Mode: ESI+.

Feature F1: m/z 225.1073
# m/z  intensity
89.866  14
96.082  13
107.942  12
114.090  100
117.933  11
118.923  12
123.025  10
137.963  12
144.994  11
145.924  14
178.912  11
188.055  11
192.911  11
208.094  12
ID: Low-mass fragments fit 96.082 C6H10N+. Elutes at 128 s.

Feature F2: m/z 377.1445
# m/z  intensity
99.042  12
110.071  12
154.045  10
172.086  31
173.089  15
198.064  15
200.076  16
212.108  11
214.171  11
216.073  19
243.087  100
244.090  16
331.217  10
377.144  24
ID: [M+H]+ of C17H20N4O6, probably Riboflavin, Cc1cc2nc3c(=O)[nH]c(=O)nc-3n(CC(O)C(O)C(O)CO)c2cc1C. Likely class: Pteridines and derivatives. Elutes at 145 s.
Ranked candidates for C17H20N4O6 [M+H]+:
  Riboflavin, Cc1cc2nc3c(=O)[nH]c(=O)nc-3n(CC(O)C(O)C(O)CO)c2cc1C: 78%
  Cc1cc2nc(-c3nnco3)c(=O)n(CC(O)C(O)C(O)CO)c2cc1C: 7%
  Cc1cc2nc3[nH]c(=O)n(CC(O)C(O)C(O)CO)c(=O)c3nc2cc1C: 4%
  none of these: 11%
Peaks:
  110.071 = C5H8N3+
  172.086 = C10H10N3+
  212.108 = C14H14NO+
  377.144 = precursor

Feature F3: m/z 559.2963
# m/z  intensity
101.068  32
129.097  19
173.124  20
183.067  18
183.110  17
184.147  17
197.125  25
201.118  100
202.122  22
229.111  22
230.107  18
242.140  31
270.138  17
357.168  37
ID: Unassigned. Elutes at 155 s.

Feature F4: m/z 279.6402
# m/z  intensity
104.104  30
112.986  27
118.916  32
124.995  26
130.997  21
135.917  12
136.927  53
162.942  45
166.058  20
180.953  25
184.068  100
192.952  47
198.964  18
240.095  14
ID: Unknown. Elutes at 338 s.

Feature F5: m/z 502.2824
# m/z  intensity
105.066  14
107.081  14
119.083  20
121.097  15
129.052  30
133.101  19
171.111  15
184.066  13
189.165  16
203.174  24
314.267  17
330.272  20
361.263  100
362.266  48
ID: Mass differences fit C2H8NO4P to 361.263. Low-mass fragments fit 133.101 C10H13+, 107.081 C3H11N2O2+. Elutes at 339 s.

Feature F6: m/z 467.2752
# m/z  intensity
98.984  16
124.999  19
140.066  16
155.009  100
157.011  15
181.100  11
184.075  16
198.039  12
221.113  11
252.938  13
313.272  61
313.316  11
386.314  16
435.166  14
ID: Tentative composition C22H44O8P+. This scan alone may not settle the call. Elutes at 361 s.
Peaks:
  98.984 = H4O4P+
  124.999 = C2H6O4P+
  155.009 = C3H8O5P+
  181.100 = C14H13+
  313.272 = C19H37O3+

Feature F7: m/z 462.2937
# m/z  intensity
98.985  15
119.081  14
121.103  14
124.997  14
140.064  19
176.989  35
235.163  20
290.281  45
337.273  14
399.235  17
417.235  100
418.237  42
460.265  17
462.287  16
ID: Tentative composition C23H45NO6P+. This scan alone may not settle the call. Elutes at 366 s.

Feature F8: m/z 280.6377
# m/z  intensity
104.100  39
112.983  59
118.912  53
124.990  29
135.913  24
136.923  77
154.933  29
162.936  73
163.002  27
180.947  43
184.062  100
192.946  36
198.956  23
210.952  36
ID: Reads as inorganic or metal-containing ion. Elutes at 372 s.

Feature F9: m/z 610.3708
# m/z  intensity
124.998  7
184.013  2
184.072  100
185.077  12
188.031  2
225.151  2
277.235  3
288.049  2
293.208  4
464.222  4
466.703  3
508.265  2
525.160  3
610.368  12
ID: A weak lead: PC 21:1;O2, C29H56NO10P, [M+H]+. Elutes at 375 s.
Peaks:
  184.072 = C5H15NO4P+
  610.368 = precursor

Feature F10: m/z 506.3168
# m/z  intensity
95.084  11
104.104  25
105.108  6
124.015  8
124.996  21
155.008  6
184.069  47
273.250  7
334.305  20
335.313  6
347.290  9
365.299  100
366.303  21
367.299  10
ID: Mass differences fit C2H8NO4P to 365.299. Elutes at 384 s.

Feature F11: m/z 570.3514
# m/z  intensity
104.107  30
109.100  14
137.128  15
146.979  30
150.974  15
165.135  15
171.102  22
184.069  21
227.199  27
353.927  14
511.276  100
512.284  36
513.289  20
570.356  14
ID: Likely the lipid LPC 20:2 (C28H54NO7P, [M+Na]+). This scan alone may not settle the call. Elutes at 389 s.
Peaks:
  104.107 = C5H14NO+
  109.100 = C8H13+
  171.102 = C9H15O3+
  227.199 = C14H27O2+
  511.276 = C25H45NaO7P+
  570.356 = precursor

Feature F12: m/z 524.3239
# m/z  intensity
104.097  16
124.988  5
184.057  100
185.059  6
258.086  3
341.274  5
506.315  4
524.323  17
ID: Candidate ion formulas, none certain: C25H50NO8S+ (score 0.16, explains 80%). Elutes at 406 s.

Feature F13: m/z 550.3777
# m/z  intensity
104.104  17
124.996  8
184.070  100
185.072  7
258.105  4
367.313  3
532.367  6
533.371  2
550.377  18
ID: Tentative composition C26H58NNaO7P+. This ion alone may not settle the call. Elutes at 422 s.

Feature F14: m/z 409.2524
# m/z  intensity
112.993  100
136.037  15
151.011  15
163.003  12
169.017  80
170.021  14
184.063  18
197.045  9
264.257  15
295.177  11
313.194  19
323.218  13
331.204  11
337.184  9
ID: Mass differences fit C6H6 to 331.204. Elutes at 429 s.

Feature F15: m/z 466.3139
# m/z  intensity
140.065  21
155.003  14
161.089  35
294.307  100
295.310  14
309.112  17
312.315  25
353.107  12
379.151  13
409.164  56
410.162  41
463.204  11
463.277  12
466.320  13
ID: No confident match or formula. Elutes at 433 s.

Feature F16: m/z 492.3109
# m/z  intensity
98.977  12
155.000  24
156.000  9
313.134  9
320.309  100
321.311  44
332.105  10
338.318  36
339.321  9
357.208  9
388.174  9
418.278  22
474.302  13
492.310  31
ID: Mass differences fit H2O to 474.302. Elutes at 435 s.

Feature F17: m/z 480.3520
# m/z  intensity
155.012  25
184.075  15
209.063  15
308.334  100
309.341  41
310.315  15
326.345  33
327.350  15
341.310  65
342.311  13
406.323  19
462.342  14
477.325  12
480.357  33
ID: Mass differences fit H2O to 462.342. Elutes at 450 s.

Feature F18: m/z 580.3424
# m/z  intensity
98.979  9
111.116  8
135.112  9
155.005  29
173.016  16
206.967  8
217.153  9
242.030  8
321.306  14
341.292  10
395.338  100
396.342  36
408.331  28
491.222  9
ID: Low-mass fragments fit 135.112 C5H15N2O2+, 111.116 C8H15+. Elutes at 461 s.

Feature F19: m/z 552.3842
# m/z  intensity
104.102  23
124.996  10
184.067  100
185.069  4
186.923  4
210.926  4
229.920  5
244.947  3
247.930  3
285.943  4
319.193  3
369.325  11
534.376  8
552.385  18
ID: Tentative composition C31H54NO7+. This spectrum alone may not be enough to confirm it. Much of the strong signal is not assigned to this ion. Elutes at 464 s.

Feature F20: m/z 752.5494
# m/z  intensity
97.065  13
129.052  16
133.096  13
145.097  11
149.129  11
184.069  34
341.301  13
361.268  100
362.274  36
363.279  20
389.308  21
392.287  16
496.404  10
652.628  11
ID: Tentative composition C41H80NNaO7P+. This ion alone may not settle the call. Elutes at 468 s.
Peaks:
  97.065 = C6H9O+
  129.052 = C4H10NaO3+
  361.268 = C21H38NaO3+

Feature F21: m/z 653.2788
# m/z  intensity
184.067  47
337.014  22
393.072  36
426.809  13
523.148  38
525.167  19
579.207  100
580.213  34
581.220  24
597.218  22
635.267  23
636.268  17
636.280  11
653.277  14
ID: Mass differences fit H2O to 635.267, C4H8 to 597.218. Elutes at 472 s.

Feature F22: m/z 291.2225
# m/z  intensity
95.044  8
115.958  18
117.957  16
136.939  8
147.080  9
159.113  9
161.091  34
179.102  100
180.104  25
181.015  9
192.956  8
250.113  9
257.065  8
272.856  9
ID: Unknown. Elutes at 485 s.

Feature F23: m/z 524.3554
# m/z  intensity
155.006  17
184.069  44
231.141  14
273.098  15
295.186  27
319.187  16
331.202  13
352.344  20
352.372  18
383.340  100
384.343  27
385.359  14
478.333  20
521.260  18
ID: Unassigned. Elutes at 486 s.

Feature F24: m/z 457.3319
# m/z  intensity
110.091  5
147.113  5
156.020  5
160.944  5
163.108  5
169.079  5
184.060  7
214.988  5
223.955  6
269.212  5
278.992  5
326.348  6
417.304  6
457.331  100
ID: Tentative composition C29H45O4+. This scan alone may not settle the call. Elutes at 492 s.

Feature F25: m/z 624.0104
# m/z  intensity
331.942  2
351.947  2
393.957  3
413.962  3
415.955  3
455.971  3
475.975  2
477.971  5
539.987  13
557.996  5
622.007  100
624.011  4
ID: Reads as inorganic or metal-containing ion. Elutes at 497 s.

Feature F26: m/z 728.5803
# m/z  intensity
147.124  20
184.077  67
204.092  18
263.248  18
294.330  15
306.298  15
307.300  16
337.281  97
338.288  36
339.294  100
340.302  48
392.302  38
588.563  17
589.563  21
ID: Low-mass fragments fit 147.124 C5H15N4O+. Elutes at 526 s.

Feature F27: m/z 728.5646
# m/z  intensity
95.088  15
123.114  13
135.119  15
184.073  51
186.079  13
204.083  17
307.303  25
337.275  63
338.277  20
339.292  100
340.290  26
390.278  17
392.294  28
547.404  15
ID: No annotation. Elutes at 527 s.

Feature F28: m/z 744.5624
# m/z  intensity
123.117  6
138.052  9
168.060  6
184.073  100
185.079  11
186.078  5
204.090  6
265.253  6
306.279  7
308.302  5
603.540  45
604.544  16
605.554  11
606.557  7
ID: Mass differences fit C2H8NO4P to 603.540. Low-mass fragments fit 123.117 C9H15+. Elutes at 527 s.

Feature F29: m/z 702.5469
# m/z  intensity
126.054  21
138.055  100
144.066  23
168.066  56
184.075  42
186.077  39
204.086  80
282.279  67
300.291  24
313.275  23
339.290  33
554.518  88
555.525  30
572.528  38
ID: Tentative composition C39H77NO7P+. This scan alone may not settle the call. Elutes at 528 s.
Peaks:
  126.054 = C6H8NO2+
  138.055 = C7H8NO2+
  144.066 = C6H10NO3+
  168.066 = C8H10NO3+
  184.075 = C12H10NO+
  186.077 = C8H12NO4+
  282.279 = C18H36NO+
  300.291 = C18H38NO2+
  339.290 = C21H39O3+

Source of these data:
Species: Homo sapiens
Acquired on: maXis
Sample: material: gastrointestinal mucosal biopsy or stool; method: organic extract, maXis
Title: Human dataset
